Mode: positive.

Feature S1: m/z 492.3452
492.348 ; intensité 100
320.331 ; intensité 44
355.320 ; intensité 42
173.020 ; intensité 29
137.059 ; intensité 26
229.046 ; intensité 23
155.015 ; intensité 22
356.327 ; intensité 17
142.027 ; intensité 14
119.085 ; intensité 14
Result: No confident match or formula. tR 8.8 min.

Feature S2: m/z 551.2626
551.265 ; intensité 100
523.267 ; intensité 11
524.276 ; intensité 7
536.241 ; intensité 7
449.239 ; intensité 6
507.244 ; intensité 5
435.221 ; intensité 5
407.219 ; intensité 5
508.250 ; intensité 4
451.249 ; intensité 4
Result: Losses from the precursor: CO to 523.267. tR 8.8 min.

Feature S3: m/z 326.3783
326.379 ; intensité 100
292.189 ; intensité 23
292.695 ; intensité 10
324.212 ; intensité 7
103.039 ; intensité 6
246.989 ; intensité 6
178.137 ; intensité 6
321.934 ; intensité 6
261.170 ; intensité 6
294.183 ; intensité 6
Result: Best ion formula, uncertain: C22H48N+. This scan alone may not settle the call. tR 8.8 min.

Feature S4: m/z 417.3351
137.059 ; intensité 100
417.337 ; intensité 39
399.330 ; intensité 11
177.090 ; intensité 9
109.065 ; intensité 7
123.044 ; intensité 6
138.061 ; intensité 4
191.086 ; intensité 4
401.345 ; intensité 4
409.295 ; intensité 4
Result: Best ion formula, uncertain: C27H45O3+. tR 8.9 min.
Annotated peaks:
109.065 = C7H9O+
123.044 = C7H7O2+
137.059 = C8H9O2+
417.337 = C27H45O3+ precursor

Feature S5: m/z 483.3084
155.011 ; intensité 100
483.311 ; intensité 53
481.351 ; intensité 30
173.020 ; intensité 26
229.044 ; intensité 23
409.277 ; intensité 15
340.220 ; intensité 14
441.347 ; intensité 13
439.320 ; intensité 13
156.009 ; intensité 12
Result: No confident match or formula. tR 8.9 min.

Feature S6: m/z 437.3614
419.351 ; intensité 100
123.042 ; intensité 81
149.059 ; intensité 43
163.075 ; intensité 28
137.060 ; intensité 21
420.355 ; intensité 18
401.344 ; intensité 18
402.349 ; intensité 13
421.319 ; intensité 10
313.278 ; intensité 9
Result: Best ion formula, uncertain: C27H49O4+. tR 8.9 min.
Annotated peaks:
137.060 = C8H9O2+
149.059 = C9H9O2+
163.075 = C10H11O2+
402.349 = C27H46O2+•
419.351 = C27H47O3+ (loss of H2O)

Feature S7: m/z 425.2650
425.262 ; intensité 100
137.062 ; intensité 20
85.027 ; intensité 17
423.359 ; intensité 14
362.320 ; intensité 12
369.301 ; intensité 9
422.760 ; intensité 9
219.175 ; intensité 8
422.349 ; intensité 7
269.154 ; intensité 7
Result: Unassigned. tR 8.9 min.

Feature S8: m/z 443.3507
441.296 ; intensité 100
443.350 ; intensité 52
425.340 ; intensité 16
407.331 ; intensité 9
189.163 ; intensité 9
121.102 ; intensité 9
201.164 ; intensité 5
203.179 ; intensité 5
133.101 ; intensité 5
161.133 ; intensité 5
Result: Composition C29H47O3+; not identified further. This scan alone may not settle the call. tR 9.0 min.

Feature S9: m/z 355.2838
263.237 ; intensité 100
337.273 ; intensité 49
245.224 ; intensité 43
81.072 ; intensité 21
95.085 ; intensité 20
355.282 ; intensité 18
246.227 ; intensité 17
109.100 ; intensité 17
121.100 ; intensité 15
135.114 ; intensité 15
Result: Best ion formula, uncertain: C21H39O4+. This ion alone may not settle the call. tR 9.0 min.
Annotated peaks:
95.085 = C7H11+
121.100 = C9H13+
263.237 = C18H31O+ (loss of C3H8O3)
337.273 = C21H37O3+ (loss of H2O)
355.282 = C21H39O4+ precursor

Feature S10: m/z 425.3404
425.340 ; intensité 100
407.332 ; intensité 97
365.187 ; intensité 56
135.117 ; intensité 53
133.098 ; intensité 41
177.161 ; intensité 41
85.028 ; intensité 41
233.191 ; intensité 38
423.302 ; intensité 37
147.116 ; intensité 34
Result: Composition C29H45O2+; not identified further. tR 9.0 min.

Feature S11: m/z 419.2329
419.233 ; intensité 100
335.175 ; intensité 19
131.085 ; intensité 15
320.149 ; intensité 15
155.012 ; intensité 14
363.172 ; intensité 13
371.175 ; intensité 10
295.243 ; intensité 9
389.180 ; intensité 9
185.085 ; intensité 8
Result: By mass alone: 131.085 C10H11+. tR 9.0 min.

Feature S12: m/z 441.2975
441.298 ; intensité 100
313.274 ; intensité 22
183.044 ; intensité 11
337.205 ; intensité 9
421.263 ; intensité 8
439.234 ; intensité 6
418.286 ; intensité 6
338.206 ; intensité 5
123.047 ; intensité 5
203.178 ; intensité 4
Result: No confident match or formula. tR 9.0 min.

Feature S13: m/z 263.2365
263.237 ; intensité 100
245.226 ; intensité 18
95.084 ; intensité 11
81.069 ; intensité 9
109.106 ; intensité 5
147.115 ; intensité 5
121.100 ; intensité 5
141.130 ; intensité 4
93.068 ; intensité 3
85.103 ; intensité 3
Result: Composition C18H31O+; not identified further. This scan alone may not settle the call. tR 9.0 min.

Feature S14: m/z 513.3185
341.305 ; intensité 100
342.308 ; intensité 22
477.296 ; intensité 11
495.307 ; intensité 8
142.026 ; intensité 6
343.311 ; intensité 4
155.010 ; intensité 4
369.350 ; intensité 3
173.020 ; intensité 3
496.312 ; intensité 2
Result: Probably LPG 18:0, C24H49O9P, as [M+H]+. tR 9.1 min.
Annotated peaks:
341.305 = C21H41O3+
477.296 = C24H46O7P+ (loss of 2 H2O)
495.307 = C24H48O8P+ (loss of H2O)

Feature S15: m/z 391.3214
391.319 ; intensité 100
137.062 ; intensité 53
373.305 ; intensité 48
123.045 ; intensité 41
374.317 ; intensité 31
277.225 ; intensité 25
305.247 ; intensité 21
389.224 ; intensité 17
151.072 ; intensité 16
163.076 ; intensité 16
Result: No annotation. tR 9.1 min.

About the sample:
Source: Mus musculus
Instrument: Bruker impact HD (Q-TOF)
Time: embryonic day 15.5
Data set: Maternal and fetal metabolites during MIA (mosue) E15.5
